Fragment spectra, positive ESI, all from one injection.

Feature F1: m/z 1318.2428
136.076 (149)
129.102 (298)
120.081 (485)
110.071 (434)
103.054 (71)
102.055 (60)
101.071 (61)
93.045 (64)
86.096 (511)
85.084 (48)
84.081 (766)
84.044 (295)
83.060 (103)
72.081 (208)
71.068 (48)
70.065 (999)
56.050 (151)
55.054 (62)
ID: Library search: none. No confident formula. Fragments with one fitting formula: 129.102 C6H13N2O+, 110.071 C5H8N3+, 103.054 C8H7+, 102.055 C4H8NO2+, 101.071 C4H9N2O+, 93.045 C5H5N2+, 86.096 C5H12N+, 84.081 C5H10N+, 84.044 C4H6NO+, 83.060 C4H7N2+, 72.081 C4H10N+, 70.065 C4H8N+, 56.050 C3H6N+, 55.054 C4H7+. Commonly read as 110.071 (histidine immonium), 86.096 (leucine or isoleucine immonium), 84.081 (lysine or pipecolate immonium), though other structures fit. Retention time: 292 s.

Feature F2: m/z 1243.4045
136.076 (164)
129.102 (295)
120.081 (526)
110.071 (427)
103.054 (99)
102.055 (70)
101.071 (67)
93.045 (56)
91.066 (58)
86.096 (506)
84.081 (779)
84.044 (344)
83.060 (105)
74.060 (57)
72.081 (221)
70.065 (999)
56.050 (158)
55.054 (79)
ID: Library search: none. No confident formula. Fragments with one fitting formula: 129.102 C6H13N2O+, 110.071 C5H8N3+, 103.054 C8H7+, 102.055 C4H8NO2+, 101.071 C4H9N2O+, 93.045 C5H5N2+, 86.096 C5H12N+, 84.081 C5H10N+, 84.044 C4H6NO+, 83.060 C4H7N2+, 74.060 C3H8NO+, 72.081 C4H10N+, 70.065 C4H8N+, 56.050 C3H6N+, 55.054 C4H7+. Commonly read as 110.071 (histidine immonium), 86.096 (leucine or isoleucine immonium), 84.081 (lysine or pipecolate immonium), though other structures fit. Retention time: 291 s.

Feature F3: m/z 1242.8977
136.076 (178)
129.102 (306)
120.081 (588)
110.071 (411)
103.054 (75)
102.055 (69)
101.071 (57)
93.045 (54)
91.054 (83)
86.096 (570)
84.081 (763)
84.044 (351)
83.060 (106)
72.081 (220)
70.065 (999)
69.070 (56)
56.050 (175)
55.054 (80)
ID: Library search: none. No confident formula. Fragments with one fitting formula: 129.102 C6H13N2O+, 110.071 C5H8N3+, 103.054 C8H7+, 102.055 C4H8NO2+, 101.071 C4H9N2O+, 93.045 C5H5N2+, 91.054 C7H7+, 86.096 C5H12N+, 84.081 C5H10N+, 84.044 C4H6NO+, 83.060 C4H7N2+, 72.081 C4H10N+, 70.065 C4H8N+, 69.070 C5H9+, 56.050 C3H6N+, 55.054 C4H7+. Commonly read as 110.071 (histidine immonium), 86.096 (leucine or isoleucine immonium), 84.081 (lysine or pipecolate immonium), though other structures fit. Retention time: 289 s.

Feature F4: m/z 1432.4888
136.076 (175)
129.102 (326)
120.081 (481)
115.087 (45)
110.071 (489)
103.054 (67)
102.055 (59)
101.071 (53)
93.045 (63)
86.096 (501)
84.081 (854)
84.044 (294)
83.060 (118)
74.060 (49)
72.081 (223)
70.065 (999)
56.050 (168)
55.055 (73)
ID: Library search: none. No confident formula. Fragments with one fitting formula: 129.102 C6H13N2O+, 110.071 C5H8N3+, 103.054 C8H7+, 102.055 C4H8NO2+, 101.071 C4H9N2O+, 93.045 C5H5N2+, 86.096 C5H12N+, 84.081 C5H10N+, 84.044 C4H6NO+, 83.060 C4H7N2+, 72.081 C4H10N+, 70.065 C4H8N+, 56.050 C3H6N+, 55.055 C4H7+. Commonly read as 110.071 (histidine immonium), 86.096 (leucine or isoleucine immonium), 84.081 (lysine or pipecolate immonium), though other structures fit. Retention time: 290 s.

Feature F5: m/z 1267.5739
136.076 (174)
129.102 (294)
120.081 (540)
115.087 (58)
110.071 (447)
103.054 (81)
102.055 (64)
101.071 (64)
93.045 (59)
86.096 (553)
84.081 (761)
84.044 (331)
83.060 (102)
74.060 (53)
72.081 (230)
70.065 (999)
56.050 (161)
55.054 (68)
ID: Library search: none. No confident formula. Fragments with one fitting formula: 129.102 C6H13N2O+, 115.087 C5H11N2O+, 110.071 C5H8N3+, 103.054 C8H7+, 102.055 C4H8NO2+, 101.071 C4H9N2O+, 93.045 C5H5N2+, 86.096 C5H12N+, 84.081 C5H10N+, 84.044 C4H6NO+, 83.060 C4H7N2+, 74.060 C3H8NO+, 72.081 C4H10N+, 70.065 C4H8N+, 56.050 C3H6N+, 55.054 C4H7+. Commonly read as 110.071 (histidine immonium), 86.096 (leucine or isoleucine immonium), 84.081 (lysine or pipecolate immonium), though other structures fit. Retention time: 291 s.

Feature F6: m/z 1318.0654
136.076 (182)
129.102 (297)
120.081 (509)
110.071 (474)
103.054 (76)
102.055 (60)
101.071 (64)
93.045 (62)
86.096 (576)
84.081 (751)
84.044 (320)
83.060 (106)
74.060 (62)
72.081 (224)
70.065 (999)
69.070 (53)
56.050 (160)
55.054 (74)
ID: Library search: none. No confident formula. Fragments with one fitting formula: 129.102 C6H13N2O+, 110.071 C5H8N3+, 103.054 C8H7+, 102.055 C4H8NO2+, 101.071 C4H9N2O+, 93.045 C5H5N2+, 86.096 C5H12N+, 84.081 C5H10N+, 84.044 C4H6NO+, 83.060 C4H7N2+, 74.060 C3H8NO+, 72.081 C4H10N+, 70.065 C4H8N+, 69.070 C5H9+, 56.050 C3H6N+, 55.054 C4H7+. Commonly read as 110.071 (histidine immonium), 86.096 (leucine or isoleucine immonium), 84.081 (lysine or pipecolate immonium), though other structures fit. Retention time: 290 s.

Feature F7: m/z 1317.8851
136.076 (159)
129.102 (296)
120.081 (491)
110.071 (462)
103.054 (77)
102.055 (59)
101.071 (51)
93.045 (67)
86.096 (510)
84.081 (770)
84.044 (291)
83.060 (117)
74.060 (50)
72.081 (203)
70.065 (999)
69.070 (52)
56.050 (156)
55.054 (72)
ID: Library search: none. No confident formula. Fragments with one fitting formula: 129.102 C6H13N2O+, 110.071 C5H8N3+, 103.054 C8H7+, 102.055 C4H8NO2+, 101.071 C4H9N2O+, 93.045 C5H5N2+, 86.096 C5H12N+, 84.081 C5H10N+, 84.044 C4H6NO+, 83.060 C4H7N2+, 74.060 C3H8NO+, 72.081 C4H10N+, 70.065 C4H8N+, 69.070 C5H9+, 56.050 C3H6N+, 55.054 C4H7+. Commonly read as 110.071 (histidine immonium), 86.096 (leucine or isoleucine immonium), 84.081 (lysine or pipecolate immonium), though other structures fit. Retention time: 291 s.

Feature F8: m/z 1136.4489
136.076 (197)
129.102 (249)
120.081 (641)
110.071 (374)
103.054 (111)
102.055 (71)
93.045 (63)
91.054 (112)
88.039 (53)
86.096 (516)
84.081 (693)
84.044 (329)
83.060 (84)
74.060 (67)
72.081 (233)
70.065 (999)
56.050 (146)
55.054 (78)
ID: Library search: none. No confident formula. Fragments with one fitting formula: 129.102 C6H13N2O+, 110.071 C5H8N3+, 103.054 C8H7+, 102.055 C4H8NO2+, 93.045 C5H5N2+, 91.054 C7H7+, 88.039 C3H6NO2+, 86.096 C5H12N+, 84.081 C5H10N+, 84.044 C4H6NO+, 83.060 C4H7N2+, 74.060 C3H8NO+, 72.081 C4H10N+, 70.065 C4H8N+, 56.050 C3H6N+, 55.054 C4H7+. Commonly read as 110.071 (histidine immonium), 86.096 (leucine or isoleucine immonium), 84.081 (lysine or pipecolate immonium), though other structures fit. Retention time: 291 s.

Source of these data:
Organism: Mus musculus
Acquired on: Q Exactive
Preparation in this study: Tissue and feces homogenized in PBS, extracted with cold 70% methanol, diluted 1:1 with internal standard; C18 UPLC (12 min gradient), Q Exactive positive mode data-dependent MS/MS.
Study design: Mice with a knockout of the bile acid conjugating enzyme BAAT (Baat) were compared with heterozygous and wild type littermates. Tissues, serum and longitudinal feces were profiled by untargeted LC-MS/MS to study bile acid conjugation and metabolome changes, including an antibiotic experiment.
Material: blood serum
Extract: 70% methanol
Project: BAAT knockout mouse metabolome
